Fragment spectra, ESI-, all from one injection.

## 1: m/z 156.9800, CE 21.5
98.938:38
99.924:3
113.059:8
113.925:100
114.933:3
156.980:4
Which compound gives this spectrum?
Likely inorganic or metal-containing ion. (p = 0.80). Retention 2.8 min.

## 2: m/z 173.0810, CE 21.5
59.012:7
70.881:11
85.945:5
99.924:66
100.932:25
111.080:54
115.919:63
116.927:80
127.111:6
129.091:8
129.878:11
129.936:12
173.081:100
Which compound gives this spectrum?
Likely inorganic or metal-containing ion. (p = 0.80). Retention 2.9 min.

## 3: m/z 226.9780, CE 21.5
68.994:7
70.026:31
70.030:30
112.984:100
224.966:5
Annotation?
Likely inorganic or metal-containing ion. This scan alone may not settle the call. (p = 0.78). Retention 2.9 min.

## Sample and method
Species: Solanum lycopersicum
Mass spectrometer: Thermo Q Exactive Plus Orbitrap
Preparation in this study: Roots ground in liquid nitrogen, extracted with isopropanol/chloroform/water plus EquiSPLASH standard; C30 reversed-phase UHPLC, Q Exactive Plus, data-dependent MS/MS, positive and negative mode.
This injection: material: roots; treatment: hypoxia (48 h waterlogging); method: C30 reversed phase, negative mode; strain: Moneymaker; extract: isopropanol/chloroform/methanol lipid extraction
Data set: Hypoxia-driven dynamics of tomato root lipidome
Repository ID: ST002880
